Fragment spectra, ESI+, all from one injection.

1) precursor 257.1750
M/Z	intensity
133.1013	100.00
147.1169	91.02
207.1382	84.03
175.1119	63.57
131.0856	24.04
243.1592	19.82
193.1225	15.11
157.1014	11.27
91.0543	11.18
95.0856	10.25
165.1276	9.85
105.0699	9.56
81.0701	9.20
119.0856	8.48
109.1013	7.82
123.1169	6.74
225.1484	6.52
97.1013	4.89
Small ions: 165.1276 C11H17O+, 123.1169 C9H15+, 109.1013 C8H13+, 95.0856 C7H11+, 81.0701 C6H9+. Retention 609 s.

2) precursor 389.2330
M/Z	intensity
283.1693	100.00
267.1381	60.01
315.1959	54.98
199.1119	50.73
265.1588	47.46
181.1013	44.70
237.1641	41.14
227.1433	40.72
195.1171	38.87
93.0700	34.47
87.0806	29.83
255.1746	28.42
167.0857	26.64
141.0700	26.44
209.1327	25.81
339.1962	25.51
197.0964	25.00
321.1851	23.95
Small ions: 141.0700 C11H9+, 93.0700 C7H9+, 87.0806 C5H11O+. Retention 610 s.

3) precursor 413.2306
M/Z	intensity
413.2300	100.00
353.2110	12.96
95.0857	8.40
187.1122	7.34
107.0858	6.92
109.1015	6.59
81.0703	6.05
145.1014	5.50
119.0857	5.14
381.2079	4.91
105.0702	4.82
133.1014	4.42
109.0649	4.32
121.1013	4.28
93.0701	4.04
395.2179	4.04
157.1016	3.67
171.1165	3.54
Small ions: 157.1016 C12H13+, 145.1014 C11H13+, 133.1014 C10H13+, 121.1013 C9H13+, 119.0857 C9H11+, 109.1015 C8H13+, 109.0649 C7H9O+, 107.0858 C8H11+, 105.0702 C8H9+, 95.0857 C7H11+, 93.0701 C7H9+, 81.0703 C6H9+. Retention 614 s.

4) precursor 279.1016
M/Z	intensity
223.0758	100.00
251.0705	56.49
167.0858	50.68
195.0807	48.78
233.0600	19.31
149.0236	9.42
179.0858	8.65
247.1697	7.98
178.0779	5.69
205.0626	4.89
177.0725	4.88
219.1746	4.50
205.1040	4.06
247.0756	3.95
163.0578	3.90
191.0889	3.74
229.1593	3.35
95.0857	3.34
Unassigned. Retention 614 s.

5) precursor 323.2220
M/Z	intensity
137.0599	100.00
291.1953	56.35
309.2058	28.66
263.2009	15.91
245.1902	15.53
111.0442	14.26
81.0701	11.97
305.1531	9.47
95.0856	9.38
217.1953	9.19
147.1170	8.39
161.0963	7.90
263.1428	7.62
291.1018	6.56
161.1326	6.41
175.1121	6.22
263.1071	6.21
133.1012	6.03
Small ions: 161.1326 C12H17+, 147.1170 C11H15+, 137.0599 C8H9O2+, 133.1012 C10H13+, 111.0442 C6H7O2+, 95.0856 C7H11+, 81.0701 C6H9+. Retention 615 s.

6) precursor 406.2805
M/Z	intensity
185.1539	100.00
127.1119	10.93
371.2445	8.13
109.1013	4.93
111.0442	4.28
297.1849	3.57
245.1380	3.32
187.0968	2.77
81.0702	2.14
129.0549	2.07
Small ions: 127.1119 C8H15O+. Retention 617 s.

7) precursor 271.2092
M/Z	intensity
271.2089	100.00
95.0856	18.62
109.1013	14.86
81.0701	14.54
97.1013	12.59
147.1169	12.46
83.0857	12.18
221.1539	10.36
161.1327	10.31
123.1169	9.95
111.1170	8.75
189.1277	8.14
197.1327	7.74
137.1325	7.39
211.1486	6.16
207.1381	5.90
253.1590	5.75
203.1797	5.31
Small ions: 137.1325 C10H17+, 123.1169 C9H15+, 111.1170 C8H15+, 109.1013 C8H13+, 97.1013 C7H13+, 95.0856 C7H11+, 83.0857 C6H11+, 81.0701 C6H9+. Retention 619 s.

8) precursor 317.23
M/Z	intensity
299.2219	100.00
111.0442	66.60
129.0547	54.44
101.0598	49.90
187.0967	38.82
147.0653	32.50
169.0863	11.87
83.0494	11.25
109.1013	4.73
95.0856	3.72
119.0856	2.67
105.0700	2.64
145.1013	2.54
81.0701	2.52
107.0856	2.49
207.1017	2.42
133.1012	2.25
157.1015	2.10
Small ions: 111.0442 C6H7O2+, 101.0598 C5H9O2+, 83.0494 C5H7O+. Retention 619 s.

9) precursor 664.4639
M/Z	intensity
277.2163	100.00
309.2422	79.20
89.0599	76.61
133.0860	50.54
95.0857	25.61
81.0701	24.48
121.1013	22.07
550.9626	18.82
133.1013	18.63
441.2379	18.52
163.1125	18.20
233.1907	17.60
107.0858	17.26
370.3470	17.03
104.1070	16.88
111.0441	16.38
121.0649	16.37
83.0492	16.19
Small ions: 133.1013 C10H13+, 133.0860 C6H13O3+, 121.1013 C9H13+, 121.0649 C8H9O+, 111.0441 C6H7O2+, 107.0858 C8H11+, 104.1070 C5H14NO+, 95.0857 C7H11+, 89.0599 C4H9O2+, 83.0492 C5H7O+, 81.0701 C6H9+. Retention 622 s.

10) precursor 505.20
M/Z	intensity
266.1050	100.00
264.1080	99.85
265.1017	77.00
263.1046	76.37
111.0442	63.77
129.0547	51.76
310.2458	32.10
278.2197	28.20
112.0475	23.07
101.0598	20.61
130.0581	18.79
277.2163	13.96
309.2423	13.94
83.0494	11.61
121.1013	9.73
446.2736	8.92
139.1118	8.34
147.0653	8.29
Small ions: 147.0653 C6H11O4+, 139.1118 C9H15O+, 129.0547 C6H9O3+, 121.1013 C9H13+, 111.0442 C6H7O2+, 101.0598 C5H9O2+, 83.0494 C5H7O+. Retention 622 s.

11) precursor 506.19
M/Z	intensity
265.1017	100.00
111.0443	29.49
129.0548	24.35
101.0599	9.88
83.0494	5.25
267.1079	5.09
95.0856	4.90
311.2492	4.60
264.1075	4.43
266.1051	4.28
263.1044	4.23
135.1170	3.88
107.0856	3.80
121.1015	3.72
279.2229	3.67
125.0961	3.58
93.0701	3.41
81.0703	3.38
Small ions: 129.0548 C6H9O3+, 111.0443 C6H7O2+, 101.0599 C5H9O2+, 83.0494 C5H7O+. Retention 623 s.

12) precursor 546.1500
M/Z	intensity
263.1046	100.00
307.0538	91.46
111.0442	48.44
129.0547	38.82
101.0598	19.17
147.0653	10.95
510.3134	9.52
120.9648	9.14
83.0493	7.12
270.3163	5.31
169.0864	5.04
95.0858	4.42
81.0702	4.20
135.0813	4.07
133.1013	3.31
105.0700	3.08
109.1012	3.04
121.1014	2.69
Small ions: 169.0864 C9H13O3+, 147.0653 C6H11O4+, 129.0547 C6H9O3+, 111.0442 C6H7O2+, 101.0598 C5H9O2+, 83.0493 C5H7O+. Retention 626 s.

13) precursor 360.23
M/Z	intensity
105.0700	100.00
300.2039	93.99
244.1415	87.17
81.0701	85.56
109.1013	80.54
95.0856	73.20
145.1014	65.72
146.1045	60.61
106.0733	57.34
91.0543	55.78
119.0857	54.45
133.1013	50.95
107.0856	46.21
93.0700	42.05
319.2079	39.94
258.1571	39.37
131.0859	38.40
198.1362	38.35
Small ions: 145.1014 C11H13+, 133.1013 C10H13+, 131.0859 C10H11+, 119.0857 C9H11+, 109.1013 C8H13+, 107.0856 C8H11+, 105.0700 C8H9+, 95.0856 C7H11+, 93.0700 C7H9+, 91.0543 C7H7+, 81.0701 C6H9+. Retention 632 s.

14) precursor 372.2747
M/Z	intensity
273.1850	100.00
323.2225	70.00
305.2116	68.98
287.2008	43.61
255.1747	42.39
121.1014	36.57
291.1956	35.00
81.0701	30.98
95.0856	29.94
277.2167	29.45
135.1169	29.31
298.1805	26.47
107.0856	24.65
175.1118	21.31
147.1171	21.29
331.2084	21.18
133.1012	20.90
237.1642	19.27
Small ions: 147.1171 C11H15+, 135.1169 C10H15+, 133.1012 C10H13+, 121.1014 C9H13+, 107.0856 C8H11+, 95.0856 C7H11+, 81.0701 C6H9+. Retention 635 s.

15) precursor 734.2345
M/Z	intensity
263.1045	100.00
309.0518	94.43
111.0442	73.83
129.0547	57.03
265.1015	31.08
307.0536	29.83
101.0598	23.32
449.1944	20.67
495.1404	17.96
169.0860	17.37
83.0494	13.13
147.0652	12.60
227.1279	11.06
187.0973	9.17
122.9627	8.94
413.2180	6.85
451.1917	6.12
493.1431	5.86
Small ions: 147.0652 C6H11O4+, 129.0547 C6H9O3+, 111.0442 C6H7O2+, 101.0598 C5H9O2+, 83.0494 C5H7O+. Retention 637 s.

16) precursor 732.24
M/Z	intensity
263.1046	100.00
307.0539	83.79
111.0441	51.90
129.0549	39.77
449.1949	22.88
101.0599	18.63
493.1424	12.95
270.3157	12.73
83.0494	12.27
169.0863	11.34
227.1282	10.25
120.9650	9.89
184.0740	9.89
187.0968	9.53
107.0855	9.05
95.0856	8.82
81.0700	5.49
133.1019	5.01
Small ions: 169.0863 C9H13O3+, 129.0549 C6H9O3+, 111.0441 C6H7O2+, 107.0855 C8H11+, 101.0599 C5H9O2+, 95.0856 C7H11+, 83.0494 C5H7O+, 81.0700 C6H9+. Retention 638 s.

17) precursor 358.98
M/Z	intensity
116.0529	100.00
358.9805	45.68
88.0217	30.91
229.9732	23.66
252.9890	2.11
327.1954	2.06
Reads as aluminium adduct ion (AlC15H8O7S+). (p = 0.62). Retention 646 s.

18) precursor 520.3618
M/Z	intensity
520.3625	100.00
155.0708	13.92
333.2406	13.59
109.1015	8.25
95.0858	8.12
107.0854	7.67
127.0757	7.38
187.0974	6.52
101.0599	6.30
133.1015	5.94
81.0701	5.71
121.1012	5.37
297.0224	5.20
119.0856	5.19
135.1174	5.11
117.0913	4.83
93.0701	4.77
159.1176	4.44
Small ions: 155.0708 C8H11O3+, 135.1174 C10H15+, 133.1015 C10H13+, 127.0757 C7H11O2+, 121.1012 C9H13+, 119.0856 C9H11+, 117.0913 C6H13O2+, 109.1015 C8H13+, 107.0854 C8H11+, 101.0599 C5H9O2+, 95.0858 C7H11+, 93.0701 C7H9+, 81.0701 C6H9+. Retention 647 s.

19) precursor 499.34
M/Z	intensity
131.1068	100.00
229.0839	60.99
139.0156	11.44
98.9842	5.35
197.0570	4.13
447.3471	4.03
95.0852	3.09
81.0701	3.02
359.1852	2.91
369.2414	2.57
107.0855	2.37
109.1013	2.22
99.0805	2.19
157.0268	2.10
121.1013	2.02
Small ions: 131.1068 C7H15O2+. Retention 659 s.

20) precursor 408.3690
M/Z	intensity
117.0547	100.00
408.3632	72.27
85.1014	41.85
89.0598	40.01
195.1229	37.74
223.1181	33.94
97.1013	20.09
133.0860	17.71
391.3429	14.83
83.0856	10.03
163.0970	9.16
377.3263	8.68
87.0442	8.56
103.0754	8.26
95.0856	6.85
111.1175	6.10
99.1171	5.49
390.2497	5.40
Small ions: 163.0970 C7H15O4+, 133.0860 C6H13O3+, 117.0547 C5H9O3+, 103.0754 C5H11O2+, 99.1171 C7H15+, 97.1013 C7H13+, 95.0856 C7H11+, 89.0598 C4H9O2+, 87.0442 C4H7O2+, 85.1014 C6H13+, 83.0856 C6H11+. Retention 666 s.

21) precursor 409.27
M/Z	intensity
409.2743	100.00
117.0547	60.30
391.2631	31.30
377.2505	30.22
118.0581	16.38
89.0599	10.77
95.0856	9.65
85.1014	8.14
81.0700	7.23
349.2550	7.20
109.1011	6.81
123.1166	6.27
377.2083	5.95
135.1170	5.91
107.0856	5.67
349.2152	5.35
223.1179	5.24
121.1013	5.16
Small ions: 135.1170 C10H15+, 123.1166 C9H15+, 121.1013 C9H13+, 117.0547 C5H9O3+, 109.1011 C8H13+, 107.0856 C8H11+, 95.0856 C7H11+, 89.0599 C4H9O2+, 85.1014 C6H13+, 81.0700 C6H9+. Retention 668 s.

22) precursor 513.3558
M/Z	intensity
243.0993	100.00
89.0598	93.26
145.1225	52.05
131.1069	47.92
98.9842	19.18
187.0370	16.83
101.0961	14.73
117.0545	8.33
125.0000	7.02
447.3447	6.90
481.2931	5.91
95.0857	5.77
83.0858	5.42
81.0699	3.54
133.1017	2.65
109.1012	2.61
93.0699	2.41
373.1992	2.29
Small ions: 145.1225 C8H17O2+, 131.1069 C7H15O2+, 117.0545 C5H9O3+, 101.0961 C6H13O+, 95.0857 C7H11+, 89.0598 C4H9O2+, 83.0858 C6H11+. Retention 669 s.

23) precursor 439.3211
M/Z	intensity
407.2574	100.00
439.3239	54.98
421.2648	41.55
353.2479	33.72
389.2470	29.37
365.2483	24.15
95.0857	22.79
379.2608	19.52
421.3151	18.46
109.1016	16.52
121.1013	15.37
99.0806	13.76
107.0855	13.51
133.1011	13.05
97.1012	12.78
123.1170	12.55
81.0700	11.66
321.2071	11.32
Small ions: 133.1011 C10H13+, 123.1170 C9H15+, 121.1013 C9H13+, 109.1016 C8H13+, 107.0855 C8H11+, 99.0806 C6H11O+, 97.1012 C7H13+, 95.0857 C7H11+, 81.0700 C6H9+. Retention 671 s.

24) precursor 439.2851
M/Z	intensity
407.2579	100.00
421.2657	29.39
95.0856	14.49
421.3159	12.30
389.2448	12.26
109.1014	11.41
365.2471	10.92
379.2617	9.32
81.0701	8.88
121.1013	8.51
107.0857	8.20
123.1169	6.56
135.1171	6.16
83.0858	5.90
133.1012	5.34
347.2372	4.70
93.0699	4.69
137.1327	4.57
Small ions: 135.1171 C10H15+, 133.1012 C10H13+, 123.1169 C9H15+, 121.1013 C9H13+, 109.1014 C8H13+, 107.0857 C8H11+, 95.0856 C7H11+, 83.0858 C6H11+, 81.0701 C6H9+. Retention 674 s.

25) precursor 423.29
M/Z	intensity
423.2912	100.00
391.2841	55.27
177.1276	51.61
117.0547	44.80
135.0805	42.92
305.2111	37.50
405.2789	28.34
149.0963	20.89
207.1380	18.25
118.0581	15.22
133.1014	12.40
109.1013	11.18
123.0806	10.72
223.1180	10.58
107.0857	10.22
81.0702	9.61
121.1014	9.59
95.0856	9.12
Small ions: 149.0963 C10H13O+, 135.0805 C9H11O+, 133.1014 C10H13+, 123.0806 C8H11O+, 121.1014 C9H13+, 117.0547 C5H9O3+, 109.1013 C8H13+, 107.0857 C8H11+, 95.0856 C7H11+, 81.0702 C6H9+. Retention 675 s.

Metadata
Source given for the study: environmental samples
Mass spectrometer: Q Exactive
Material: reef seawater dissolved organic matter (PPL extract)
Extract: solid-phase extraction (PPL)
Setting: coral reef, Moorea
Data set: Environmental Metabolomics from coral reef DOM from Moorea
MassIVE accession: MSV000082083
